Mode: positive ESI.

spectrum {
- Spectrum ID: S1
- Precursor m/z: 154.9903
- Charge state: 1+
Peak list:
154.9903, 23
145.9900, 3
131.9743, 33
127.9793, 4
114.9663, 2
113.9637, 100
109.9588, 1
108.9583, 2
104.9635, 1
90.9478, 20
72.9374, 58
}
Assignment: Likely inorganic or metal-containing ion. RT = 69 s

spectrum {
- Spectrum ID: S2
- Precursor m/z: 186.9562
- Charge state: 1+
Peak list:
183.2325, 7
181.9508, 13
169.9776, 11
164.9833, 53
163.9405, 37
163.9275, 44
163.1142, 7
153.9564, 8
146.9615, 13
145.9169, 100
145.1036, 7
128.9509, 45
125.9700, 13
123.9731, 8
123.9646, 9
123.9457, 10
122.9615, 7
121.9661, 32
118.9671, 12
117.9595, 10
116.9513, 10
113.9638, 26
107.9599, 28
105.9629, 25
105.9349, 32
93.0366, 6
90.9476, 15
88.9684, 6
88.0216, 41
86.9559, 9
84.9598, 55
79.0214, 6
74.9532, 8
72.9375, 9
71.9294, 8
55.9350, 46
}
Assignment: Likely inorganic or metal-containing ion. RT = 69 s

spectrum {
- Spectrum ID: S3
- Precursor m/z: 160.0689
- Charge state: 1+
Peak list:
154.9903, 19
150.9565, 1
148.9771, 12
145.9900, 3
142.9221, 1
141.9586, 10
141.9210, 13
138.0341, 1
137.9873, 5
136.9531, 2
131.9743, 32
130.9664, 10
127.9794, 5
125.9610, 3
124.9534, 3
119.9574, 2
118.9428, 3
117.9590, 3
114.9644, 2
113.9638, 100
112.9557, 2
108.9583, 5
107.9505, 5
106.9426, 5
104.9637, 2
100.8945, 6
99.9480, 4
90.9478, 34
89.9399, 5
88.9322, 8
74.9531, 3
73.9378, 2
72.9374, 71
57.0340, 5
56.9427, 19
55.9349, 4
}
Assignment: Likely inorganic or metal-containing ion. RT = 70 s

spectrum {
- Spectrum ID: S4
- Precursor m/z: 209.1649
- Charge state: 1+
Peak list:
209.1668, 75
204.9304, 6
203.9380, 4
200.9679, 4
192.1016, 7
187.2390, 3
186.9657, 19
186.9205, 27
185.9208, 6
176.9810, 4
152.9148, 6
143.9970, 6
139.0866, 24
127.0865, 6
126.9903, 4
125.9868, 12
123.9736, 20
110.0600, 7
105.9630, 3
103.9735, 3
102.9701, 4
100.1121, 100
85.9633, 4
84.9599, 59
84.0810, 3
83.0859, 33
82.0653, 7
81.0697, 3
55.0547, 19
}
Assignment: Small ions: 139.0866 C7H11N2O+, 110.0600 C6H8NO+, 100.1121 C6H14N+, 83.0859 C6H11+, 82.0653 C5H8N+, 55.0547 C4H7+. RT = 71 s

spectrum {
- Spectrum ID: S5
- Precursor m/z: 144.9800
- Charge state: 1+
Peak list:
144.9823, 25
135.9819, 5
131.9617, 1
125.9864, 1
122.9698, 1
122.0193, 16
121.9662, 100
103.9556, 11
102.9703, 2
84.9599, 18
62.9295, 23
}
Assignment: Likely inorganic or metal-containing ion. RT = 74 s

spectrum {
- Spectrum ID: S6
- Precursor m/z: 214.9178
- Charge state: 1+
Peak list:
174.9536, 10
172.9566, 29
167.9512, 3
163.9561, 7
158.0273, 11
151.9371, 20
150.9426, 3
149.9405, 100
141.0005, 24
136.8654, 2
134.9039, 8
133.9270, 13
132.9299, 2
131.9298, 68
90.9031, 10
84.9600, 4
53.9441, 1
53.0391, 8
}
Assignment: Likely inorganic or metal-containing ion. RT = 76 s

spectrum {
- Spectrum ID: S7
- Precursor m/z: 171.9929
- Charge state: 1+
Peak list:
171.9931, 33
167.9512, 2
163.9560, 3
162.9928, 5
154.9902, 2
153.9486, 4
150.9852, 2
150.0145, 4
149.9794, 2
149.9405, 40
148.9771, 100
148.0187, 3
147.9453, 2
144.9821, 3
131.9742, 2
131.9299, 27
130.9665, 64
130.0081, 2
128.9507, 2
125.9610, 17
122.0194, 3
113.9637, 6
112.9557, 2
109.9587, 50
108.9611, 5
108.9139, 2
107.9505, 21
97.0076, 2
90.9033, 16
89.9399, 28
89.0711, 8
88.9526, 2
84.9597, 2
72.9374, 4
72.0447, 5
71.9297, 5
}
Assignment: Likely inorganic or metal-containing ion. RT = 77 s

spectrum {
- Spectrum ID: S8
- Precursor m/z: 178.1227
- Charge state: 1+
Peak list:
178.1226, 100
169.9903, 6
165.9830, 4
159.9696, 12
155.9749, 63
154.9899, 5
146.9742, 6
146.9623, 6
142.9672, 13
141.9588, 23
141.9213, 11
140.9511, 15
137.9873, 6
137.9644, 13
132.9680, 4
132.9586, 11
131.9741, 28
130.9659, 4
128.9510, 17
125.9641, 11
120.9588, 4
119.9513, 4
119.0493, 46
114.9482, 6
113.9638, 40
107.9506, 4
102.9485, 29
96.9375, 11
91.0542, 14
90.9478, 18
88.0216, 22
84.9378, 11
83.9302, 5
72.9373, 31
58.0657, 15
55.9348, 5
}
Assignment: Ion formula C11H16NO+; adduct and structure open. Much of the strong signal is not assigned to this ion. RT = 79 s

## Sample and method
MS platform: Q Exactive
Run type: blank
Method: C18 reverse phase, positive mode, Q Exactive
Title: ONR Primary - plasma
Accession: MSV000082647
